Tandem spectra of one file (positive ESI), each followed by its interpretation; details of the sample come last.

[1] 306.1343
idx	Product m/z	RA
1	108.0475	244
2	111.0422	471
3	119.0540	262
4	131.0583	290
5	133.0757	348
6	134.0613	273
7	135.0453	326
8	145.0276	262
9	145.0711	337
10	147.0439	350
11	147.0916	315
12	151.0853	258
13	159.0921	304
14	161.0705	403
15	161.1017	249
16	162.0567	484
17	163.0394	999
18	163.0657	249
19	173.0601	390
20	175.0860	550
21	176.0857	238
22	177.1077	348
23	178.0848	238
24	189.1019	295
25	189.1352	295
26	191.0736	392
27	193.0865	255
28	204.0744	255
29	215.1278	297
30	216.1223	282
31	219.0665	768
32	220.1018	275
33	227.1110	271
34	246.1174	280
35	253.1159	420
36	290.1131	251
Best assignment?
C16H20NO5+; most likely C16H19NO5 as [M+H]+. No structure assigned. Much of the strong signal is not assigned to this ion. It comes off at 216 s.

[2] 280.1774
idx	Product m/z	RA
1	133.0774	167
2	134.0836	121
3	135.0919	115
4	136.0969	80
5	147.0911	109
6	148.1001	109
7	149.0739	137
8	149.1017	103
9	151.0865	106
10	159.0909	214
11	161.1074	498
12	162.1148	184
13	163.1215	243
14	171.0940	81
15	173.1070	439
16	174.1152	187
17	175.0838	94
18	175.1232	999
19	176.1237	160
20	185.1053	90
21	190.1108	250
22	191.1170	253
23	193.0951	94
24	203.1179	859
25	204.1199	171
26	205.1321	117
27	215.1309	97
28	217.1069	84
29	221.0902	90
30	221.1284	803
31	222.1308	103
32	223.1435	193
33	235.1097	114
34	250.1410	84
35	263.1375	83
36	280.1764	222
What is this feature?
By mass alone: 173.1070 C11H13N2+, 147.0911 C9H11N2+, 136.0969 C5H14NO3+. It comes off at 213 s.

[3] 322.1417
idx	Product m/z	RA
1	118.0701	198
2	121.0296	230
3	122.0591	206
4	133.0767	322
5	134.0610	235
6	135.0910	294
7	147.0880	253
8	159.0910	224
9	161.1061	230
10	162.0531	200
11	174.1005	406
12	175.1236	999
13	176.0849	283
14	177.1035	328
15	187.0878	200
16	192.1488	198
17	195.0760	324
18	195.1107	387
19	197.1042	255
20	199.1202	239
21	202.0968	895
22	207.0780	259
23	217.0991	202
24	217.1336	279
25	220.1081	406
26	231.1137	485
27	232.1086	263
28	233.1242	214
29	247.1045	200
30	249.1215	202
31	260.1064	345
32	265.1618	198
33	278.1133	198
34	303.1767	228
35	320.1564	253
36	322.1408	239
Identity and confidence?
C15H20N3O5+; most likely C15H19N3O5 as [M+H]+. No structure assigned. A better scan would help confirm this. It comes off at 217 s.
Assigned peaks: 121.0296 C7H5O2+; 122.0591 C7H8NO+; 133.0767 C8H9N2+; 134.0610 C8H8NO+; 135.0910 C8H11N2+; 159.0910 C10H11N2+; 161.1061 C10H13N2+; 175.1236 C11H15N2+; 177.1035 C10H13N2O+; 187.0878 C11H11N2O+; 192.1488 C11H18N3+; 195.0760 C9H11N2O3+; 197.1042 C10H15NO3+•; 202.0968 C11H12N3O+; 207.0780 C13H9N3+•; 217.1336 C13H17N2O+; 220.1081 C11H14N3O2+; 231.1137 C13H15N2O2+; 232.1086 C12H14N3O2+; 249.1215 C13H17N2O3+; 278.1133 C13H16N3O4+; 322.1408 C15H20N3O5+ (precursor)

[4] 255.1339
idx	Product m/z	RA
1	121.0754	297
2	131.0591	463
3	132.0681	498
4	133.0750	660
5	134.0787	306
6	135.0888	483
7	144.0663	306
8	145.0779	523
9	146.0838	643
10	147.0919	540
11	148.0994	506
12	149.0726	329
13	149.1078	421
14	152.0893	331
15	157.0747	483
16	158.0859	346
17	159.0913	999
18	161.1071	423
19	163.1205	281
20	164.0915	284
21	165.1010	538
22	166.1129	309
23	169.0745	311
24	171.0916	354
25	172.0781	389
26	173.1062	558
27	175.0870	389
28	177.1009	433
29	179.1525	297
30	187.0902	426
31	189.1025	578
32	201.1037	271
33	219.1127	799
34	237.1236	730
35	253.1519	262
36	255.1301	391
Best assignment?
C12H19N2O4+; most likely C12H18N2O4 as [M+H]+. No structure assigned. It comes off at 213 s.
Assigned peaks: 121.0754 C7H9N2+; 131.0591 C8H7N2+; 132.0681 C8H8N2+•; 133.0750 C8H9N2+; 144.0663 C6H10NO3+; 146.0838 C9H10N2+•; 147.0919 C9H11N2+; 148.0994 C9H12N2+•; 149.1078 C9H13N2+; 159.0913 C10H11N2+; 161.1071 C10H13N2+; 164.0915 C6H14NO4+; 165.1010 C9H13N2O+; 169.0745 C8H11NO3+•; 171.0916 C11H11N2+; 173.1062 C11H13N2+; 175.0870 C10H11N2O+; 177.1009 C10H13N2O+; 189.1025 C11H13N2O+; 201.1037 C12H13N2O+; 219.1127 C12H15N2O2+; 237.1236 C12H17N2O3+

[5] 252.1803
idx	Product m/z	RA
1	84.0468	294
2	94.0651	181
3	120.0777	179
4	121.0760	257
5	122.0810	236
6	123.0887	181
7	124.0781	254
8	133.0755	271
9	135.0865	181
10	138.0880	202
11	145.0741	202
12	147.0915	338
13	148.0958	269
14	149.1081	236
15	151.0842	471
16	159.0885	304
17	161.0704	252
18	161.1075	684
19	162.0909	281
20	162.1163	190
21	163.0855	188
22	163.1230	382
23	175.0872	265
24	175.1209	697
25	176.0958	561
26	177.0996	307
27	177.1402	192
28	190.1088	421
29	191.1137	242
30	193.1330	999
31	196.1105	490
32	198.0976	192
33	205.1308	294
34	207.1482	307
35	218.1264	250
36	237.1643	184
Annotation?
C12H22N5O+; most likely C12H21N5O as [M+H]+. No structure assigned. A better scan would help confirm this. It comes off at 221 s.
Assigned peaks: 94.0651 C6H8N+; 121.0760 C7H9N2+; 133.0755 C8H9N2+; 147.0915 C9H11N2+; 149.1081 C9H13N2+; 151.0842 C6H9N5+•; 161.1075 C10H13N2+; 162.0909 C10H12NO+; 162.1163 C10H14N2+•; 163.1230 C10H15N2+; 176.0958 C10H12N2O+•; 177.0996 C8H11N5+•; 190.1088 C9H12N5+; 193.1330 C11H17N2O+; 205.1308 C10H15N5+•

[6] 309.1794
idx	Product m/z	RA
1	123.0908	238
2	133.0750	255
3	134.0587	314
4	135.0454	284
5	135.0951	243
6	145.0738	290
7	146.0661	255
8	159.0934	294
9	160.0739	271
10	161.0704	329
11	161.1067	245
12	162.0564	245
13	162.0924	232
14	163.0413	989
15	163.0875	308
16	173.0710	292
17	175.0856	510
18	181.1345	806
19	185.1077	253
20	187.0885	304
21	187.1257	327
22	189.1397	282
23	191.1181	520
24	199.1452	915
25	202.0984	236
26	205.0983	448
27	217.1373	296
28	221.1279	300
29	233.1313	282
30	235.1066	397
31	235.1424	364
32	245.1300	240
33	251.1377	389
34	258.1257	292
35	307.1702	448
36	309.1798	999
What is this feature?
Tentative formulas, best first: C16H25N2O4+ (score 0.10, explains 69%). It comes off at 215 s.

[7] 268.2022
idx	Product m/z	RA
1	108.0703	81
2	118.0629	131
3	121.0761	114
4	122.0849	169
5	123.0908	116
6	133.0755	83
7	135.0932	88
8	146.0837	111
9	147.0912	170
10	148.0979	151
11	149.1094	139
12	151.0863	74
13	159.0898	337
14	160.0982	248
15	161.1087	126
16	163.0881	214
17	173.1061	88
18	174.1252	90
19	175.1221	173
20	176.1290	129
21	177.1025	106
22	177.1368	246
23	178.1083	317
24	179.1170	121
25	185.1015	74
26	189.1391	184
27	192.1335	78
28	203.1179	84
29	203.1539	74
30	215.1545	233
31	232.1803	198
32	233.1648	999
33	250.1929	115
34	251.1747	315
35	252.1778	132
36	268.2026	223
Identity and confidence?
Neutral losses: NH3 to 251.1747, H2O to 250.1929, H2O + NH3 to 233.1648, 2 H2O to 232.1803. It comes off at 219 s.

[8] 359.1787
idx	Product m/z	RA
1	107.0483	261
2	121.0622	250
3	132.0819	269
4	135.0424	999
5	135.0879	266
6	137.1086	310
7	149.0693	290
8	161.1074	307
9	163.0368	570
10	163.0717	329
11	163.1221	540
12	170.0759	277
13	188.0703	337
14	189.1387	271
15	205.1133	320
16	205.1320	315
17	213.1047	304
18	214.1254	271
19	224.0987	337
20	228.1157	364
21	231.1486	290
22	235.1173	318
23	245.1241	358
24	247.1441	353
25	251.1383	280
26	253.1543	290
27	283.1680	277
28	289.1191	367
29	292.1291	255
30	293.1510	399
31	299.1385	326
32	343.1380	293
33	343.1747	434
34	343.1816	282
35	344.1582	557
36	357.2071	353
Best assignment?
By mass alone: 132.0819 C9H10N+. It comes off at 218 s.

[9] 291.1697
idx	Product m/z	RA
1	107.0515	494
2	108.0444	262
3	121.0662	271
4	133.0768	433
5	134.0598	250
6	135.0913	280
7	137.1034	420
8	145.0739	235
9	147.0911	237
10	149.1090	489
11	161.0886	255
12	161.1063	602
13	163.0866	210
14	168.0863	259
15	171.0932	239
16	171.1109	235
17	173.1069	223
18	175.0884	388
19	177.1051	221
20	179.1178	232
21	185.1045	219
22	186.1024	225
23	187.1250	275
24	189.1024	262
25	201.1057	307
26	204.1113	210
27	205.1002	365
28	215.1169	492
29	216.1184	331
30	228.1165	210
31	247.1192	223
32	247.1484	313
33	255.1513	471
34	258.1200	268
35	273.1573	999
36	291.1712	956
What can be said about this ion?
By mass alone: 173.1069 C11H13N2+, 135.0913 C8H11N2+. It comes off at 218 s.

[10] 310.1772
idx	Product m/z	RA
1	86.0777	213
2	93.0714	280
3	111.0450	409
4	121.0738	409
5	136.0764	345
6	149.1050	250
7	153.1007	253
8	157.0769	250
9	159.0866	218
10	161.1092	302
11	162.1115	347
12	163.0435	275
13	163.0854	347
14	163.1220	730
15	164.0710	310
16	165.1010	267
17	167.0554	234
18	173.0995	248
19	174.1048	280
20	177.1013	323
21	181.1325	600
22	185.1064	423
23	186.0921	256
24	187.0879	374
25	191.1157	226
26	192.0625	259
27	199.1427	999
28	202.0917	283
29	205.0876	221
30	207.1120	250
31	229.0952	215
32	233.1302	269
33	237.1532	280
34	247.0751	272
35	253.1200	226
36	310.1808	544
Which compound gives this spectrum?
By mass alone: 136.0764 C8H10NO+, 111.0450 C6H7O2+. Often a marker: 136.0764 (tyrosine immonium); isomers are possible. It comes off at 214 s.

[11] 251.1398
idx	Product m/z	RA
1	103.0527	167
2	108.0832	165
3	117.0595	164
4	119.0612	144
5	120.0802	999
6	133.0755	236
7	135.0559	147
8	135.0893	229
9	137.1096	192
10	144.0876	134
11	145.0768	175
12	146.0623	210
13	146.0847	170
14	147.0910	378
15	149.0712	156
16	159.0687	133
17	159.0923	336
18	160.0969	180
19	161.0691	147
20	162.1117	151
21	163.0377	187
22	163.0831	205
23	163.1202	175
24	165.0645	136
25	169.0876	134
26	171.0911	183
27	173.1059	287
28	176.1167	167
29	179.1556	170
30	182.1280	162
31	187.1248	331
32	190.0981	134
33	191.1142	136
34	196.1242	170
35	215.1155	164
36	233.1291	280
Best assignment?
C13H19N2O3+; most likely C13H18N2O3 as [M+H]+. No structure assigned. It comes off at 213 s.
Assigned peaks: 119.0612 C7H7N2+; 120.0802 C8H10N+; 133.0755 C8H9N2+; 135.0559 C7H7N2O+; 145.0768 C9H9N2+; 146.0847 C9H10N2+•; 147.0910 C9H11N2+; 149.0712 C8H9N2O+; 159.0687 C10H9NO+•; 159.0923 C10H11N2+; 160.0969 C7H14NO3+; 162.1117 C7H16NO3+; 163.0377 C9H7O3+; 169.0876 C12H11N+•; 171.0911 C11H11N2+; 179.1556 C11H19N2+; 190.0981 C12H14O2+•; 233.1291 C13H17N2O2+

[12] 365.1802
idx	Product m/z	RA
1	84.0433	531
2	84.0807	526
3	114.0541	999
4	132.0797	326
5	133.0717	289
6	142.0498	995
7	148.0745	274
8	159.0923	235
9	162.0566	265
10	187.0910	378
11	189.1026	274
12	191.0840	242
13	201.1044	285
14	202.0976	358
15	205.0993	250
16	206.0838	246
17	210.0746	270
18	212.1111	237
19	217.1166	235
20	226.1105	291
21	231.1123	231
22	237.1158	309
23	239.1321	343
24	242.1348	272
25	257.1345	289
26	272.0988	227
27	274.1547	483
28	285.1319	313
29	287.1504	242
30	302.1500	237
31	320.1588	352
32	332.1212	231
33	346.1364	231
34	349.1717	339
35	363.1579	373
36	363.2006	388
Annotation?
Neutral losses: CH3NO to 320.1588. By mass alone: 142.0498 C6H8NO3+, 84.0807 C5H10N+. Often a marker: 84.0807 (lysine or pipecolate immonium); isomers are possible. It comes off at 220 s.

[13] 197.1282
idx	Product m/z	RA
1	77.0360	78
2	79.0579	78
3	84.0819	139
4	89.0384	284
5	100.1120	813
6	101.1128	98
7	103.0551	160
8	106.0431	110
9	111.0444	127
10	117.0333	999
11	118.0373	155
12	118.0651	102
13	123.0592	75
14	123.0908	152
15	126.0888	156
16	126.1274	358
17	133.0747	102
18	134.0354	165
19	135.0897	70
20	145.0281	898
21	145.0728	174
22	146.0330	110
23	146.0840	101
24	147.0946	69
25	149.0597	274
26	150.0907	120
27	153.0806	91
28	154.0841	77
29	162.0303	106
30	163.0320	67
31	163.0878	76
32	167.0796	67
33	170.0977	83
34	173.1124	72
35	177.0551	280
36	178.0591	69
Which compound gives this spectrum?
Ion formula probably C10H17N2O2+. A better scan would help confirm this. Much of the strong signal is not assigned to this ion. It comes off at 221 s.

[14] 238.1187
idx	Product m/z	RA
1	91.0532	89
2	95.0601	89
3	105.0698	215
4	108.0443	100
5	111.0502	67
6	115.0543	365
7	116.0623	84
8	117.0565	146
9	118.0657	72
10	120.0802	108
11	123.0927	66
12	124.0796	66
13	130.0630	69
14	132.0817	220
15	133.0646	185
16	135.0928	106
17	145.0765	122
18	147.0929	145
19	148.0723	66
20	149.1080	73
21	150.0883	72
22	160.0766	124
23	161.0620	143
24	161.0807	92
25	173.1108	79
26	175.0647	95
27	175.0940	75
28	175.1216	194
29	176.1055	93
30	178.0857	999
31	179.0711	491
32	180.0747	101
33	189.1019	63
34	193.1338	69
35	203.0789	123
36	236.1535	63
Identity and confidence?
By mass alone: 132.0817 C9H10N+, 123.0927 C7H11N2+, 118.0657 C8H8N+, 115.0543 C9H7+, 105.0698 C8H9+, 95.0601 C5H7N2+. Tentative formulas, best first: C11H16N3O3+ (score 0.37, explains 76%). It comes off at 221 s.

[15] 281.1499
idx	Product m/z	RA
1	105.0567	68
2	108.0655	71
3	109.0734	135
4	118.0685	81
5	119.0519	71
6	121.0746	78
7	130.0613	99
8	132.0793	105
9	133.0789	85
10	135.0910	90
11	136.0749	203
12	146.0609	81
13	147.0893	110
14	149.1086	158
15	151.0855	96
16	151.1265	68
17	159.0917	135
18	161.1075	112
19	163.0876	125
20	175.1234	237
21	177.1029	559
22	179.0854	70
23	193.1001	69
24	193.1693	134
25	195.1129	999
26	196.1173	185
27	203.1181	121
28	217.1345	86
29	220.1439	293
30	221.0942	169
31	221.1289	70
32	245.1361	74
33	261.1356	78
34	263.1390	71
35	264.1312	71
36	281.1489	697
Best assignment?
Ion formula probably C14H21N2O4+. It comes off at 221 s.
Assigned peaks: 108.0655 C3H10NO3+; 135.0910 C8H11N2+; 136.0749 C8H10NO+; 146.0609 C9H8NO+; 151.0855 C8H11N2O+; 159.0917 C10H11N2+; 161.1075 C10H13N2+; 163.0876 C9H11N2O+; 175.1234 C11H15N2+; 177.1029 C10H13N2O+; 193.1693 C12H21N2+; 195.1129 C10H15N2O2+; 203.1181 C12H15N2O+; 217.1345 C13H17N2O+; 221.1289 C12H17N2O2+; 263.1390 C14H19N2O3+; 281.1489 C14H21N2O4+ (precursor)

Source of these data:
Organism: Solanum tuberosum
Acquired on: maXis Impact
Study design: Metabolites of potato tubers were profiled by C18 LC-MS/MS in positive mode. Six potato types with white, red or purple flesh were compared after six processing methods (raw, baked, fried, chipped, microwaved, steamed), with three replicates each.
Sample metadata: strain: All Red; treatment: Fries; material: potato tuber; flesh color: Red; method: C18 reversed-phase, positive polarity, maXis Impact
Dataset: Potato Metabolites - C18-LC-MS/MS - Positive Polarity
Keywords: Potato metabolites
